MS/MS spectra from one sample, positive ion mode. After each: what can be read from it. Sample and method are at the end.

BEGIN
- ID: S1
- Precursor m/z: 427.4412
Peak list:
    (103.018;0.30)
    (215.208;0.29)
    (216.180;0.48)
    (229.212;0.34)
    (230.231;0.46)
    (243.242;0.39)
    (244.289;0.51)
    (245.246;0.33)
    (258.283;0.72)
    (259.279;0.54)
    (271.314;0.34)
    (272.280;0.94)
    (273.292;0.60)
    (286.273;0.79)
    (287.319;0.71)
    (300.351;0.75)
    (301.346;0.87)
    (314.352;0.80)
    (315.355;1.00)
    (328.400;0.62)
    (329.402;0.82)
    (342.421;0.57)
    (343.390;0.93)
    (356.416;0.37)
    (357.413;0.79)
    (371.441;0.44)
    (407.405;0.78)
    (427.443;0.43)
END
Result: Unassigned. RT 3833 s.

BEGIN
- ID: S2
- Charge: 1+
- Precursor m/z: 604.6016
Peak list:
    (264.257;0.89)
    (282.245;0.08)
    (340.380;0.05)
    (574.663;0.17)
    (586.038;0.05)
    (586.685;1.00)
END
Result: The ion is C40H78NO2+. This scan alone may not settle the call. Some main peaks are unassigned, so the spectrum may be mixed. RT 3834 s.

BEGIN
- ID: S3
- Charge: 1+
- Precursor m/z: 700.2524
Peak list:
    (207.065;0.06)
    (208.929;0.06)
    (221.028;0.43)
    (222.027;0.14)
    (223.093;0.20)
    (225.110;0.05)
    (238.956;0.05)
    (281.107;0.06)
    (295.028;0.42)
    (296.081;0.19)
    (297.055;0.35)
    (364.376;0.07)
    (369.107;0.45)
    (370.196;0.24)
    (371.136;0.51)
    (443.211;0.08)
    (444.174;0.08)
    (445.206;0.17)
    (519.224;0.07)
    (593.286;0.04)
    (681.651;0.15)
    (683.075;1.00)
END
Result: Likely siloxane background ion. This scan alone may not settle the call. RT 3835 s.

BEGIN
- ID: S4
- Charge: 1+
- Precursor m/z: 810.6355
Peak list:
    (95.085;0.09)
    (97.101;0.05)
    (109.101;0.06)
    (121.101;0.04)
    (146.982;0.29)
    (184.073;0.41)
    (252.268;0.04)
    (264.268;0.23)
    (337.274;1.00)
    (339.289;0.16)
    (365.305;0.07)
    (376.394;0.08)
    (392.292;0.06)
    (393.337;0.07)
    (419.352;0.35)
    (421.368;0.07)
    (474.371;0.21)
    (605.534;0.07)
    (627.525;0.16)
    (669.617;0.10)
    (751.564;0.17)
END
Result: Ion formula probably C47H89NO7P+. RT 3837 s.
Peaks:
95.085 C7H11+
97.101 C7H13+
109.101 C8H13+
121.101 C9H13+
184.073 C5H15NO4P+
252.268 C17H34N+
264.268 C18H34N+
337.274 C21H37O3+
339.289 C21H39O3+
365.305 C23H41O3+
376.394 C26H50N+
392.292 C20H43NO4P+
393.337 C25H45O3+
419.352 C27H47O3+
421.368 C27H49O3+
474.371 C26H53NO4P+
669.617 C45H81O3+
751.564 C44H80O7P+ loss of C3H9N

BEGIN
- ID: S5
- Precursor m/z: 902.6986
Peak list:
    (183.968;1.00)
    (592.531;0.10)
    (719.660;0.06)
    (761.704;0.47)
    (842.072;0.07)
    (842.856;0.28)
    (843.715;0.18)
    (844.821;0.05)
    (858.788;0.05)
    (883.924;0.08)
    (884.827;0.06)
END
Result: Likely the lipid PC O-44:4 (C52H98NO7P, [M+Na]+). Another ion of the same compound would help confirm this. RT 3839 s.

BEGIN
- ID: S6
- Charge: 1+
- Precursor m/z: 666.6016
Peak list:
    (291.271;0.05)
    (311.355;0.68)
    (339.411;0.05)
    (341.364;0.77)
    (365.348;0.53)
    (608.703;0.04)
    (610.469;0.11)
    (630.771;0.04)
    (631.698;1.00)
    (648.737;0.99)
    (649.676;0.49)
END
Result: Ion formula probably C41H80NO5+. Some main peaks are unassigned, so the spectrum may be mixed. RT 3840 s.

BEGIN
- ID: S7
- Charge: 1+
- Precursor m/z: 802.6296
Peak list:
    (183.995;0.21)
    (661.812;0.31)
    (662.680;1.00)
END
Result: Ion formula probably C45H89NO8P+. RT 3844 s.
Peaks:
662.680 C44H88NO2+

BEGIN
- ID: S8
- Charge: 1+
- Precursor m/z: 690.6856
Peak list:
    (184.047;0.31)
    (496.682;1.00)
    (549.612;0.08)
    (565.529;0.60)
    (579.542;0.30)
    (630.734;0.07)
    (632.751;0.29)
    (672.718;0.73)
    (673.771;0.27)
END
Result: Likely inorganic or metal-containing ion. RT 3847 s.

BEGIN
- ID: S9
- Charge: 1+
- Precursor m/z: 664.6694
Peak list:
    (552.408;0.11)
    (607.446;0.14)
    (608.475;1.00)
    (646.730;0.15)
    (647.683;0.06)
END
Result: Likely inorganic or metal-containing ion. This scan alone may not settle the call. RT 3850 s.

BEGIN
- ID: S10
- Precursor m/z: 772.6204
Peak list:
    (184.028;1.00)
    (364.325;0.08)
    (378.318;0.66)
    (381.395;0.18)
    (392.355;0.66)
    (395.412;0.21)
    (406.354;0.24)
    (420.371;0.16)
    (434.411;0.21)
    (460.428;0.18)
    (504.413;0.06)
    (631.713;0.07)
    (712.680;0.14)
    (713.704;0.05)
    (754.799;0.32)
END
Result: Tentatively the lipid PC 36:0 (C44H88NO8P, [M+H-H2O]+). RT 3853 s.

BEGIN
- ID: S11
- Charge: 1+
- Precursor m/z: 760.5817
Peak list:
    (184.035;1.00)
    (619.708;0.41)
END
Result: Ion formula probably C42H83NO8P+. This scan alone may not settle the call. RT 3859 s.

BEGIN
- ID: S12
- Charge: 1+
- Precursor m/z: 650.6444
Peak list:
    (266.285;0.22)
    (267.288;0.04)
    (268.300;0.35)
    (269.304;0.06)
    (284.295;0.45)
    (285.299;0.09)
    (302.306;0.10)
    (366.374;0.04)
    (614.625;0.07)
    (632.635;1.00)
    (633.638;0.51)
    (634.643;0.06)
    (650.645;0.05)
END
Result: Tentatively the lipid Cer 42:1;O2 (C42H83NO3, [M+H]+). RT 3863 s.
Peaks:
266.285 C18H36N+
268.300 C18H38N+
284.295 C18H38NO+
302.306 C18H40NO2+
366.374 C24H48NO+
614.625 C42H80NO+ loss of 2 H2O
632.635 C42H82NO2+ loss of H2O
650.645 precursor

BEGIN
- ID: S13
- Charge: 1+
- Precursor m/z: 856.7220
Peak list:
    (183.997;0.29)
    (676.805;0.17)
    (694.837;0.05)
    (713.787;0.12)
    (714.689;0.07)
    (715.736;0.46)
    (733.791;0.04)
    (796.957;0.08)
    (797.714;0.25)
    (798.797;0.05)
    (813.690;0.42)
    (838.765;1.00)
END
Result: Ion formula probably C50H98NO9+. This scan alone may not settle the call. Some main peaks are unassigned, so the spectrum may be mixed. RT 3866 s.

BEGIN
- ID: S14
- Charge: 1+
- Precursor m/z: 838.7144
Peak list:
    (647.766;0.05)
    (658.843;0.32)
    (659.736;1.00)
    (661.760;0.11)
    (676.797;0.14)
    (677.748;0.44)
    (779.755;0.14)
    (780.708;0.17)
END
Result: The ion is C50H96NO8+. This scan alone may not settle the call. RT 3868 s.

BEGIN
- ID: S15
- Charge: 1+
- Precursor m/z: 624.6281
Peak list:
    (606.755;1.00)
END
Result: Ion formula probably C40H82NO3+. Some main peaks are unassigned, so the spectrum may be mixed. RT 3869 s.

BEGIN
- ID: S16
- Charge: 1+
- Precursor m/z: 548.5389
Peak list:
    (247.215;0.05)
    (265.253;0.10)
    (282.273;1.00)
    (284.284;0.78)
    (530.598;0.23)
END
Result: Ion formula probably C36H70NO2+. This scan alone may not settle the call. Some main peaks are unassigned, so the spectrum may be mixed. RT 3874 s.

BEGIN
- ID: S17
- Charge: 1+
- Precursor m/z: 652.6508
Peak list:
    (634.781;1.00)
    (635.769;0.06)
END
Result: Likely inorganic or metal-containing ion. RT 3877 s.

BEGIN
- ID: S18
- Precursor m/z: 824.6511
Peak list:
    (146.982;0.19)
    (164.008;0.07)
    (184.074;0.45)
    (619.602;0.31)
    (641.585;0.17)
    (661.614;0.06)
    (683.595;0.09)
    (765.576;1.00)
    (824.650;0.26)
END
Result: Ion formula probably C46H92NNaO7P+. Class: Glycerophospholipids. RT 3880 s.
Peaks:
146.982 C2H5NaO4P+
164.008 C2H8NNaO4P+
661.614 C43H81O4+
765.576 C43H83NaO7P+ loss of C3H9N
824.650 precursor

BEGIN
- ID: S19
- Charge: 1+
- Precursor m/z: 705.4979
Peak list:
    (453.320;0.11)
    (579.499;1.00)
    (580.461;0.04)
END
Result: Ion formula probably C45H70O4P+. This scan alone may not settle the call. Some main peaks are unassigned, so the spectrum may be mixed. RT 3887 s.

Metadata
Species: Homo sapiens
Instrument: LTQ Orbitrap Velos
Method: lipidomics, positive mode
Time: 12 hours
Treatment: MERS-CoV delta16 mutant infection
Material: Calu-3 2B4 cells
Dataset: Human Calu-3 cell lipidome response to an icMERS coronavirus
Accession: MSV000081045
